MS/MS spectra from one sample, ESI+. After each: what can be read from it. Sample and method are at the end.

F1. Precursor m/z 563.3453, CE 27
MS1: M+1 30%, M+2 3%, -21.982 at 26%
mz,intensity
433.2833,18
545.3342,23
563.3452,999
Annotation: Likely formula C29H52N2O5S ([M+Na]+, ion C29H52N2NaO5S+). Class: Fatty Acyls. Another ion of the same compound would help confirm this. (p = 0.89). Eluted at 5.5 min.
Peaks:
545.3342: C29H50N2NaO4S+ (loss of H2O)
563.3452: precursor

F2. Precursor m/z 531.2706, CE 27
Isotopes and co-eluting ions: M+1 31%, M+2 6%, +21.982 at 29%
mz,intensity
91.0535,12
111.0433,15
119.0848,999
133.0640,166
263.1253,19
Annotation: Candidate ion formulas, none certain: C26H44O9P+ 0.25; C33H39O6+ 0.09. Eluted at 5.5 min.

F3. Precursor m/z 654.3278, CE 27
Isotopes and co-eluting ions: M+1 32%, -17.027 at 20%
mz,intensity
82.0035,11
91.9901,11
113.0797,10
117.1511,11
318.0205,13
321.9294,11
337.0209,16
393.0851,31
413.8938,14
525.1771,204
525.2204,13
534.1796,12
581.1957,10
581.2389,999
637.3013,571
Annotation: Best ion formula, uncertain: C33H54NO8P2+. (p = 0.58). Eluted at 5.5 min.
Peaks:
525.1771: C25H35O8P2+
581.2389: C29H43O8P2+ (loss of C4H11N)
637.3013: C33H51O8P2+ (loss of NH3)
Candidates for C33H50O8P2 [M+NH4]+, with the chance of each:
CC(C)(C)c1ccc(OP2(=O)OCC3(CO2)COP(=O)(Oc2ccc(C(C)(C)C)cc2C(C)(C)C)OC3)c(C(C)(C)C)c1: 0.33
other: 0.67

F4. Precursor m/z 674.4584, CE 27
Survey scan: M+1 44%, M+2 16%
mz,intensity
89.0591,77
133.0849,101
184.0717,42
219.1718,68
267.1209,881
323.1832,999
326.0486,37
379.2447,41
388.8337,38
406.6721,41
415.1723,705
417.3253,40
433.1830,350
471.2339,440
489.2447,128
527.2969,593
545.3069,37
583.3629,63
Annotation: Likely CC(C)(C)c1cc(CCC(=O)OCC(CO)(CO)COC(=O)CCc2cc(C(C)(C)C)c(O)c(C(C)(C)C)c2)cc(C(C)(C)C)c1O (C39H60O8, [M+NH4]+). Class: Benzene and substituted derivatives. (p = 0.74). Eluted at 5.5 min.
Peaks:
219.1718: C15H23O+ (piece *Cc1cc(C(C)(C)C)c(O)c(C(C)(C)C)c1)
267.1209: C14H19O5+
323.1832: C18H27O5+
379.2447: C22H35O5+
433.1830: C23H29O8+
489.2447: C27H37O8+
Candidates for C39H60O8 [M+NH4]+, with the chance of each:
CC(C)(C)c1cc(CCC(=O)OCC(CO)(CO)COC(=O)CCc2cc(C(C)(C)C)c(O)c(C(C)(C)C)c2)cc(C(C)(C)C)c1O: 0.74
other: 0.26

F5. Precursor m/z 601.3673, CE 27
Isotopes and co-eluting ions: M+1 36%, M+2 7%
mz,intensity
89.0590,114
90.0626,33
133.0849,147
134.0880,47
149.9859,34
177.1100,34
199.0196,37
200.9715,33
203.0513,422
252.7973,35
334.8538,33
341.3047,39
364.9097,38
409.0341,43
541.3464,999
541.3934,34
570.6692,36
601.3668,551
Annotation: Likely formula C33H54O8 ([M+Na]+, ion C33H54NaO8+). (p = 0.77). Eluted at 5.5 min.
Peaks:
203.0513: C6H12NaO6+
541.3464: C31H50NaO6+ (loss of C2H4O2)
601.3668: precursor

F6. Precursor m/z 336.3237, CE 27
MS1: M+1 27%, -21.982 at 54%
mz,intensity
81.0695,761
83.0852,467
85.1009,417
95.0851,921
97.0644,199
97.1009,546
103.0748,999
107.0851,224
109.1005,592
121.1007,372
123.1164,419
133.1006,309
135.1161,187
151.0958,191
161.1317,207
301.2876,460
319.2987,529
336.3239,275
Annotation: The ion is C22H42NO+. (p = 0.94). Eluted at 5.5 min.
Peaks:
81.0695: C6H9+
83.0852: C6H11+
85.1009: C6H13+
95.0851: C7H11+
97.0644: C6H9O+
97.1009: C7H13+
107.0851: C8H11+
109.1005: C8H13+
121.1007: C9H13+
123.1164: C9H15+
133.1006: C10H13+
135.1161: C10H15+
161.1317: C12H17+
301.2876: C22H37+ (loss of H2O + NH3)
319.2987: C22H39O+ (loss of NH3)
336.3239: precursor

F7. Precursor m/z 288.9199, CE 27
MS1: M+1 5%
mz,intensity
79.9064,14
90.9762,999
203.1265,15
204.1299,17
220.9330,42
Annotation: Likely inorganic or metal-containing ion. (p = 0.65). Eluted at 5.5 min.

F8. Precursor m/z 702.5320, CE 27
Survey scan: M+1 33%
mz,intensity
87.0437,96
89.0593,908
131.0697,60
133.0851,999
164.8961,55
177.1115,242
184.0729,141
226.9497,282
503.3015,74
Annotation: [M+NH4]+ of C35H72O12; a weak lead is CCCCCCCCCCCCCOCCOCCOCCOCCOCCOCCOCCOCCOCCOCCOCCO or something close to it. Class: Organooxygen compounds. (p = 0.51). Eluted at 5.5 min.
Peaks:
87.0437: C4H7O2+
89.0593: C4H9O2+
131.0697: C6H11O3+
133.0851: C6H13O3+
177.1115: C8H17O4+
184.0729: C12H10NO+
503.3015: C22H47O12+
Candidates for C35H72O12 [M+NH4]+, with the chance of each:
CCCCCCCCCCCCCOCCOCCOCCOCCOCCOCCOCCOCCOCCOCCOCCO: 0.35
other: 0.65

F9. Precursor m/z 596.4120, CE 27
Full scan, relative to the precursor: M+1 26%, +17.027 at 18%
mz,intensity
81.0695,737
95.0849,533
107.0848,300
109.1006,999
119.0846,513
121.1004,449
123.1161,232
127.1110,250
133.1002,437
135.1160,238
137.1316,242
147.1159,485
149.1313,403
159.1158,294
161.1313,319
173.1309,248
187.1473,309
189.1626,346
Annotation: Best ion formula, uncertain: C33H58NO8+. (p = 0.67). Eluted at 5.5 min.
Peaks:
81.0695: C6H9+
95.0849: C7H11+
107.0848: C8H11+
109.1006: C8H13+
119.0846: C9H11+
121.1004: C9H13+
123.1161: C9H15+
127.1110: C8H15O+
133.1002: C10H13+
135.1160: C10H15+
137.1316: C10H17+
147.1159: C11H15+
149.1313: C11H17+
159.1158: C12H15+
161.1313: C12H17+
173.1309: C13H17+
187.1473: C14H19+
189.1626: C14H21+

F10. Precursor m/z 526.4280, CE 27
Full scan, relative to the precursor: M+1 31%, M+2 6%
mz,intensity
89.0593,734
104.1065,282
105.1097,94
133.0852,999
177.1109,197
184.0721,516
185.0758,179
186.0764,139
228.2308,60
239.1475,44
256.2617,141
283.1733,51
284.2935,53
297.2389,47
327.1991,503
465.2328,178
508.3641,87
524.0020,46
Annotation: By mass alone: 104.1065 C5H14NO+, 89.0593 C4H9O2+. Eluted at 5.5 min.

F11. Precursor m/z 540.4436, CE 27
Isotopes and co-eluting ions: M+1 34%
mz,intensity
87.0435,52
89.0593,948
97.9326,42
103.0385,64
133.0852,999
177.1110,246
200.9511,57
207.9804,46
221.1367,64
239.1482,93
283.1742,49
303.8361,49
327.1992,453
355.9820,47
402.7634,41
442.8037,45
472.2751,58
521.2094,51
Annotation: [M+NH4]+ of C28H58O8; a weak lead is CCCCCCCCCCCCCCOCCOCCOCCOCCOCCOCCOCCO or something close to it. Class: Organooxygen compounds. (p = 0.59). Eluted at 5.5 min.
Peaks:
87.0435: C4H7O2+
103.0385: C4H7O3+
239.1482: C10H23O6+
283.1742: C12H27O7+
327.1992: C14H31O8+
Candidates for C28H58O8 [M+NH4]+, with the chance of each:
CCCCCCCCCCCCCCOCCOCCOCCOCCOCCOCCOCCO: 0.59
other: 0.41

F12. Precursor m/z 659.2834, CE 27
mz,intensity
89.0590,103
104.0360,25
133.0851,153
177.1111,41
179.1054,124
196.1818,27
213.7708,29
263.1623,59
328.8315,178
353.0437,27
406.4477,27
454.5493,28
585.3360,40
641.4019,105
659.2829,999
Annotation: Best ion formula, uncertain: C33H50NaO8P2+. Another ion of the same compound would help confirm this. (p = 0.62) The spectrum may be mixed. Eluted at 5.5 min.

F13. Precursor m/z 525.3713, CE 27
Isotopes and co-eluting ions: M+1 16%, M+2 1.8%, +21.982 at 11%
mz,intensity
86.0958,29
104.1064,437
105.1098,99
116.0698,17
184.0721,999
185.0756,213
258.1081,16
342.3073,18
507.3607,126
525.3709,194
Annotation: The ion is C26H55NO7P+. Class: Glycerophospholipids. The selected precursor is its M+1 isotope peak. (p = 0.98). Eluted at 5.5 min.

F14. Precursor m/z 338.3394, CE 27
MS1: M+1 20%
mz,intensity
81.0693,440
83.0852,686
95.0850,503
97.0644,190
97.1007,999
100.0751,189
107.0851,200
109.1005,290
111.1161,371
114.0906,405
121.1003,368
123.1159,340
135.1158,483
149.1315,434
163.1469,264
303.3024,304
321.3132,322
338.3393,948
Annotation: Likely formula C22H43NO ([M+H]+, ion C22H44NO+). Class: Fatty Acyls. (p = 0.97). Eluted at 5.5 min.
Peaks:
81.0693: C6H9+
83.0852: C6H11+
95.0850: C7H11+
97.0644: C6H9O+
97.1007: C7H13+
100.0751: C5H10NO+
107.0851: C8H11+
109.1005: C8H13+
111.1161: C8H15+
114.0906: C6H12NO+
121.1003: C9H13+
123.1159: C9H15+
135.1158: C10H15+
149.1315: C11H17+
163.1469: C12H19+
303.3024: C22H39+ (loss of H2O + NH3)
321.3132: C22H41O+ (loss of NH3)
338.3393: precursor

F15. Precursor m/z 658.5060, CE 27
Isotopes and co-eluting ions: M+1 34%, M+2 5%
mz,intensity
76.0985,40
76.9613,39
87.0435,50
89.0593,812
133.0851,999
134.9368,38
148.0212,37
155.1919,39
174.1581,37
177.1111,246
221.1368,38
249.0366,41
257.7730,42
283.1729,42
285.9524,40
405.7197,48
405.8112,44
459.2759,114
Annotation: Likely formula C33H68O11 ([M+NH4]+, ion C33H72NO11+). Class: Organooxygen compounds. (p = 0.77). Eluted at 5.6 min.
Peaks:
87.0435: C4H7O2+
89.0593: C4H9O2+
133.0851: C6H13O3+
177.1111: C8H17O4+
283.1729: C12H27O7+
459.2759: C20H43O11+
Candidates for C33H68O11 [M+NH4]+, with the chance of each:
C13-Alcohol-10-ethoxylate, CCCCCCCCCCCCCOCCOCCOCCOCCOCCOCCOCCOCCOCCOCCO: 0.23
CCCCCCCCCCCC(C)OCCOCCOCCOCCOCCOCCOCCOCCOCCOCCO: 0.20
CC(C)CCCCCCCCCCOCCOCCOCCOCCOCCOCCOCCOCCOCCOCCO: 0.05
other: 0.52

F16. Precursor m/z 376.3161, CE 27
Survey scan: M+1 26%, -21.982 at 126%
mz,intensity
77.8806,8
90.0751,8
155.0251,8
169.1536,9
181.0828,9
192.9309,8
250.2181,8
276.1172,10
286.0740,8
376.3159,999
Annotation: Best ion formula, uncertain: C22H43NNaO2+. Another ion of the same compound would help confirm this. Eluted at 5.6 min.

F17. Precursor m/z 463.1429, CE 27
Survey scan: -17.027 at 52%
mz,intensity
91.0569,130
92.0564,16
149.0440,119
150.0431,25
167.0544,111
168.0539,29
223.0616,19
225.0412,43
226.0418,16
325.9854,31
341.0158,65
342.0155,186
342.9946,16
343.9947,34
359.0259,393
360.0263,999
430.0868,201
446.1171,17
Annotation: Likely siloxane background ion. A better scan would help confirm this. (p = 0.93). Eluted at 5.6 min.

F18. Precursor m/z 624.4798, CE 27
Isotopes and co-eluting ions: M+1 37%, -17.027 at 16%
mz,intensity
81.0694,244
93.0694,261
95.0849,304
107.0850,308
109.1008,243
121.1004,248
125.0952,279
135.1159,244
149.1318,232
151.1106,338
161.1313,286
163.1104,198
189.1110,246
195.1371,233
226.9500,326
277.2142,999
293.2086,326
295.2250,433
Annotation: Best ion formula, uncertain: C36H66NO7+. (p = 0.61). Eluted at 5.6 min.
Peaks:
81.0694: C6H9+
93.0694: C7H9+
95.0849: C7H11+
107.0850: C8H11+
109.1008: C8H13+
121.1004: C9H13+
125.0952: C8H13O+
135.1159: C10H15+
149.1318: C11H17+
151.1106: C10H15O+
161.1313: C12H17+
163.1104: C11H15O+
189.1110: C9H17O4+
195.1371: C12H19O2+
277.2142: C18H29O2+
293.2086: C18H29O3+
295.2250: C18H31O3+

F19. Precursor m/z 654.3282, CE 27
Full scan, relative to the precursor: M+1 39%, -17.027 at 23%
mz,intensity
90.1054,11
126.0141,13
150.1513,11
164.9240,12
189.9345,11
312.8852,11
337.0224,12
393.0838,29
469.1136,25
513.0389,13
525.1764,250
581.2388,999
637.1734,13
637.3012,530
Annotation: Best ion formula, uncertain: C33H54NO8P2+. (p = 0.58). Eluted at 5.6 min.
Peaks:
525.1764: C25H35O8P2+
581.2388: C29H43O8P2+ (loss of C4H11N)
637.3012: C33H51O8P2+ (loss of NH3)
Candidates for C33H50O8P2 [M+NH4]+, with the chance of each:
CC(C)(C)c1ccc(OP2(=O)OCC3(CO2)COP(=O)(Oc2ccc(C(C)(C)C)cc2C(C)(C)C)OC3)c(C(C)(C)C)c1: 0.33
other: 0.67

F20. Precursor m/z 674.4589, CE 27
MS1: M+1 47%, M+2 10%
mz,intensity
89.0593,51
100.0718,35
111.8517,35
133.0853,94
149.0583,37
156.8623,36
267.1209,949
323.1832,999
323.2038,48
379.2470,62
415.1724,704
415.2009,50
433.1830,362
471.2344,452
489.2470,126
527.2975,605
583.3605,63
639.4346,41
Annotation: Likely CC(C)(C)c1cc(CCC(=O)OCC(CO)(CO)COC(=O)CCc2cc(C(C)(C)C)c(O)c(C(C)(C)C)c2)cc(C(C)(C)C)c1O (C39H60O8, [M+NH4]+). Class: Benzene and substituted derivatives. (p = 0.75). Eluted at 5.6 min.
Peaks:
267.1209: C14H19O5+
323.1832: C18H27O5+
323.2038: C15H31O7+
379.2470: C22H35O5+
433.1830: C23H29O8+
489.2470: C27H37O8+
Candidates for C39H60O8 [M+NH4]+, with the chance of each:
CC(C)(C)c1cc(CCC(=O)OCC(CO)(CO)COC(=O)CCc2cc(C(C)(C)C)c(O)c(C(C)(C)C)c2)cc(C(C)(C)C)c1O: 0.75
other: 0.25

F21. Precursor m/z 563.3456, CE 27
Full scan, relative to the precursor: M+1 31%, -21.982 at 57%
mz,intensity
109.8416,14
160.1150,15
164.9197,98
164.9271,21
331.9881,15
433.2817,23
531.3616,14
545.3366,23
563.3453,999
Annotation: The ion is C29H52N2NaO5S+. Another ion of the same compound would help confirm this. Eluted at 5.6 min.

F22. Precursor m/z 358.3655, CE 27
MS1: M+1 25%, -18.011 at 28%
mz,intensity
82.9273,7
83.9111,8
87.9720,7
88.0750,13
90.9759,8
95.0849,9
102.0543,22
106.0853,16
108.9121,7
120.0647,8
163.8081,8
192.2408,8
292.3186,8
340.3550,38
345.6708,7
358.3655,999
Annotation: The ion is C22H48NO2+. A better scan would help confirm this. Eluted at 5.6 min.

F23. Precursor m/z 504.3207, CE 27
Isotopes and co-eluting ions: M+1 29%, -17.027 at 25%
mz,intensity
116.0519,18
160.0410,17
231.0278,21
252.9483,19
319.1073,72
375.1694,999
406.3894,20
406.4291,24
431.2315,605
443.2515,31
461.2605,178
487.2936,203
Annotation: [M+NH4]+ of C29H43O4P; best candidate, uncertain: CC(C)(C)c1cc2c(c(C(C)(C)C)c1)OP(=O)(O)Oc1c(cc(C(C)(C)C)cc1C(C)(C)C)C2. (p = 0.54). Eluted at 5.6 min.
Peaks:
319.1073: C17H20O4P+
375.1694: C21H28O4P+
431.2315: C25H36O4P+ (loss of C4H11N)
487.2936: C29H44O4P+ (loss of NH3)
Candidates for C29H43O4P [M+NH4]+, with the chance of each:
CC(C)(C)c1cc2c(c(C(C)(C)C)c1)OP(=O)(O)Oc1c(cc(C(C)(C)C)cc1C(C)(C)C)C2: 0.54
COP1(=O)Oc2c(cc(C(C)(C)C)cc2C(C)(C)C)-c2cc(C(C)(C)C)cc(C(C)(C)C)c2O1: 0.06
other: 0.40

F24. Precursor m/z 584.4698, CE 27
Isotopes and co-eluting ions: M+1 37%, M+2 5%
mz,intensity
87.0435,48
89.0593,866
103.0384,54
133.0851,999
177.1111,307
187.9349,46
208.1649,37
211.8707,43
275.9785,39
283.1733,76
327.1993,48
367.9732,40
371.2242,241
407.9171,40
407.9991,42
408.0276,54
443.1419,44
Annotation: [M+NH4]+ of C30H62O9; a weak lead is CCCCCCCCCCCCCCOCCOCCOCCOCCOCCOCCOCCOCCO or something close to it. Class: Organooxygen compounds. (p = 0.52). Eluted at 5.6 min.
Peaks:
87.0435: C4H7O2+
89.0593: C4H9O2+
103.0384: C4H7O3+
133.0851: C6H13O3+
177.1111: C8H17O4+
283.1733: C12H27O7+
327.1993: C14H31O8+
371.2242: C16H35O9+
Candidates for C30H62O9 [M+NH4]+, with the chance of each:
CCCCCCCCCCCCCCOCCOCCOCCOCCOCCOCCOCCOCCO: 0.36
other: 0.64

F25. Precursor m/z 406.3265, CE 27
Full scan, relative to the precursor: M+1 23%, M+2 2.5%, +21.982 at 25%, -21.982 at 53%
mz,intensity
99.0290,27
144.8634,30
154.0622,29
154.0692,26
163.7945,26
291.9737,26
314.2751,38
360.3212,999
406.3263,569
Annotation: The ion is C23H45NNaO3+. A better scan would help confirm this. (p = 0.90). Eluted at 5.6 min.
Peaks:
360.3212: C22H43NNaO+ (loss of CH2O2)
406.3263: precursor
Candidates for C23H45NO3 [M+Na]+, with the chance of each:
Serinolamide A, CCCCCCCCCCCCCC=CCCC(=O)N(C)C(CO)COC: 0.21
other: 0.79

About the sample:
Species: Helicoverpa armigera
Instrument: Thermo Fusion Tribrid Orbitrap
Time: mid response (12-24 h)
Medium: artificial diet
Method: positive mode
Treatment: artificial diet (control)
Material: whole larvae
Sample: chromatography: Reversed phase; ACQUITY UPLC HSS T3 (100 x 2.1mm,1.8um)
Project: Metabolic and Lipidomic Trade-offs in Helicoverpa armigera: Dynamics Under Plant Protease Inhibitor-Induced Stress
